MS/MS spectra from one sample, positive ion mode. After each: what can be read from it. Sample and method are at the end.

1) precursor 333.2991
strong (>30%): 89.060
medium (5-30%): 57.070 [C4H9+] 71.086 [C5H11+] 80.948 85.101 [C6H13+] 107.071 [C4H11O3+] 133.086 151.096 [C6H15O4+ (loss of C13H26)] 224.866
weak (<5%): 214.004
-> Tentatively 2-[2-(2-tridecoxyethoxy)ethoxy]ethanol, CCCCCCCCCCCCCOCCOCCOCCO or a related isomer (C19H40O4, [M+H]+). Class: Organooxygen compounds. Observed at 366 s.
Structure candidates for C19H40O4 [M+H]+, most likely first: 2-[2-(2-tridecoxyethoxy)ethoxy]ethanol, CCCCCCCCCCCCCOCCOCCOCCO: 64%; 2-[2-[2-(11-methyldodecoxy)ethoxy]ethoxy]ethanol, CC(C)CCCCCCCCCCOCCOCCOCCO: 4%; not listed: 32%

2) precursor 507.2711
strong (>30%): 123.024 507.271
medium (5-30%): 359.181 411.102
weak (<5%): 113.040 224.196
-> The ion is C29H40NaO6+. Another ion of the same compound would help confirm this. Observed at 366 s.

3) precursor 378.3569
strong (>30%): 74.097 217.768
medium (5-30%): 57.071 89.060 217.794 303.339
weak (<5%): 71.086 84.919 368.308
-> By mass alone: 89.060 C4H9O2+, 74.097 C4H12N+. No confident formula. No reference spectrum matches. Observed at 367 s.

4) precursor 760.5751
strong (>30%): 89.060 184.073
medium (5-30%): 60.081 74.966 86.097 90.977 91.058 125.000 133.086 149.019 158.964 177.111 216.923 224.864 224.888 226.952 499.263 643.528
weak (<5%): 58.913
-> By mass alone: 133.086 C6H13O3+, 89.060 C4H9O2+, 86.097 C5H12N+. Commonly read as 89.060 (polyethylene glycol unit), though other structures fit. No confident formula. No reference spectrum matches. Observed at 368 s.

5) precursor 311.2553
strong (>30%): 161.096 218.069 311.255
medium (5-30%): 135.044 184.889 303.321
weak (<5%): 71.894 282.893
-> The ion is C17H36NaO3+. Another ion of the same compound would help confirm this. Observed at 368 s.

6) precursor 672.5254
strong (>30%): 89.060 [C4H9O2+] 133.086 [C6H13O3+]
medium (5-30%): 87.044 [C4H7O2+] 177.112 [C8H17O4+]
weak (<5%): 80.948 90.977 107.071 120.901 149.018 216.922
-> C34H74NO11+; most likely C34H70O11 as [M+NH4]+. No structure assigned. Class: Organooxygen compounds. Observed at 369 s.
Structure candidates for C34H70O11 [M+NH4]+, most likely first: CCCCCCCCCCCCCCOCCOCCOCCOCCOCCOCCOCCOCCOCCOCCO: 28%; CCCCCCCCCCCCC(C)OCCOCCOCCOCCOCCOCCOCCOCCOCCOCCO (in silico): 5%; not listed: 67%

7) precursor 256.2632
strong (>30%): 256.263 [C16H34NO+ precursor]
medium (5-30%): 57.071 [C4H9+ (loss of C12H25NO)] 88.076 [C4H10NO+ (loss of C12H24)] 102.092 [C5H12NO+ (loss of C11H22)]
weak (<5%): 55.055 [C4H7+] 64.064 69.070 [C5H9+ (loss of C11H25NO)] 71.050 [C4H7O+ (loss of C12H27N)] 71.086 [C5H11+ (loss of C11H23NO)] 74.061 [C3H8NO+ (loss of C13H26)] 81.071 83.086 [C6H11+ (loss of C10H23NO)] 85.102 [C6H13+ (loss of C10H21NO)] 86.060 [C4H8NO+ (loss of C12H26)] 95.086 [C7H11+ (loss of C9H23NO)] 97.102 [C7H13+ (loss of C9H21NO)] 100.076 [C5H10NO+ (loss of C11H24)] 116.107 [C6H14NO+ (loss of C10H20)] 130.123 [C7H16NO+ (loss of C9H18)] 144.138 [C8H18NO+ (loss of C8H16)] 158.153 172.170
-> [M+H]+ of C16H33NO; probably Palmitamide, CCCCCCCCCCCCCCCC(N)=O or a near isomer. Class: Fatty Acyls. Observed at 369 s.
Structure candidates for C16H33NO [M+H]+, most likely first: Palmitamide, CCCCCCCCCCCCCCCC(N)=O: 88%; not listed: 12%

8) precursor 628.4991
strong (>30%): 89.060 [C4H9O2+] 133.086 [C6H13O3+]
medium (5-30%): 87.044 [C4H7O2+] 177.112 [C8H17O4+]
weak (<5%): 57.070 107.070
-> Tentatively CCCCCCCCCCCCCCOCCOCCOCCOCCOCCOCCOCCOCCOCCO or a related isomer (C32H66O10, [M+NH4]+). Class: Organooxygen compounds. Observed at 369 s.
Structure candidates for C32H66O10 [M+NH4]+, most likely first: CCCCCCCCCCCCCCOCCOCCOCCOCCOCCOCCOCCOCCOCCO: 66%; not listed: 34%

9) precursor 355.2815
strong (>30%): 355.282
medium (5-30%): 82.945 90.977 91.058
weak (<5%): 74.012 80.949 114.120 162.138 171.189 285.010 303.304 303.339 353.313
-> The ion is C19H40NaO4+. Another ion of the same compound would help confirm this. Observed at 370 s.

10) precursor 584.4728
strong (>30%): 89.060 [C4H9O2+] 133.086 [C6H13O3+]
medium (5-30%): 177.112 [C8H17O4+]
weak (<5%): 57.071 74.097 87.044 [C4H7O2+] 107.070 217.783 371.227
-> Tentatively CCCCCCCCCCCCCCOCCOCCOCCOCCOCCOCCOCCOCCO or a related isomer (C30H62O9, [M+NH4]+). Class: Organooxygen compounds. Observed at 370 s.
Structure candidates for C30H62O9 [M+NH4]+, most likely first: CCCCCCCCCCCCCCOCCOCCOCCOCCOCCOCCOCCOCCO: 60%; not listed: 40%

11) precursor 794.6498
strong (>30%): 104.107 [C5H14NO+] 794.651 [C47H88NO8+ precursor]
medium (5-30%): 60.081 [C3H10N+] 73.029 [C3H5O2+] 86.097 [C5H12N+] 132.102 [C6H14NO2+]
weak (<5%): 178.108
-> Ion formula probably C47H88NO8+. Observed at 371 s.

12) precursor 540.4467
strong (>30%): 89.060 133.086
medium (5-30%): 177.112 327.201 [C14H31O8+]
weak (<5%): 87.044 107.070
-> Tentatively CCCCCCCCCCCCCCOCCOCCOCCOCCOCCOCCOCCO or a related isomer (C28H58O8, [M+NH4]+). Class: Organooxygen compounds. Observed at 371 s.
Structure candidates for C28H58O8 [M+NH4]+, most likely first: CCCCCCCCCCCCCCOCCOCCOCCOCCOCCOCCOCCO: 60%; not listed: 40%

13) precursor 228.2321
strong (>30%): 69.070 [C5H9+ (loss of C9H21NO)] 84.081 [C5H10N+ (loss of C9H20O)] 228.232 [C14H30NO+ precursor]
medium (5-30%): 55.055 [C4H7+ (loss of C10H23NO)] 57.071 [C4H9+ (loss of C10H21NO)] 70.066 [C4H8N+ (loss of C10H22O)] 71.086 [C5H11+ (loss of C9H19NO)] 83.086 [C6H11+ (loss of C8H19NO)] 97.102 [C7H13+ (loss of C7H17NO)] 210.221 [C14H28N+ (loss of H2O)]
weak (<5%): 56.050 [C3H6N+ (loss of C11H24O)] 60.045 67.055 [C5H7+ (loss of C9H23NO)] 81.070 [C6H9+ (loss of C8H21NO)] 85.102 [C6H13+ (loss of C8H17NO)] 95.086 [C7H11+ (loss of C7H19NO)] 98.097 [C6H12N+ (loss of C8H18O)] 109.102 111.117 [C8H15+ (loss of C6H15NO)] 112.112 217.977
-> C14H30NO+; most likely C14H29NO as [M+H]+. No structure assigned. Observed at 371 s.

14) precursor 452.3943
strong (>30%): 89.060 133.086
medium (5-30%): 177.112 239.149 [C10H23O6+]
weak (<5%): 57.071 71.086 107.070 151.096 [C6H15O4+] 195.122
-> [M+NH4]+ of C24H50O6; probably CCCCCCCCCCCCCCOCCOCCOCCOCCOCCO or a near isomer. Class: Organooxygen compounds. Observed at 372 s.
Structure candidates for C24H50O6 [M+NH4]+, most likely first: CCCCCCCCCCCCCCOCCOCCOCCOCCOCCO: 75%; not listed: 25%

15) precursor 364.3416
strong (>30%): 74.097 89.060 151.096 [C6H15O4+]
medium (5-30%): 57.070 [C4H9+] 71.086 [C5H11+] 73.029 [C3H5O2+] 90.977 107.070 [C4H11O3+] 133.086 224.182
weak (<5%): 50.075 85.101 117.055 207.048 241.147 302.225 330.117
-> Ion formula probably C20H46NO4+. Observed at 373 s.

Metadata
Sample origin: Escherichia coli
Acquired on: Q Exactive HF
Study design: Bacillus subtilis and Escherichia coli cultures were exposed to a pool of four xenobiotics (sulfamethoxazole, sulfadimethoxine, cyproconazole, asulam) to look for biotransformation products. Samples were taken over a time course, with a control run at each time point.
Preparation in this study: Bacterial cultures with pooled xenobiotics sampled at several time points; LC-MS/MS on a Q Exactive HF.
This injection: time: time point 0; method: Q Exactive HF
Title: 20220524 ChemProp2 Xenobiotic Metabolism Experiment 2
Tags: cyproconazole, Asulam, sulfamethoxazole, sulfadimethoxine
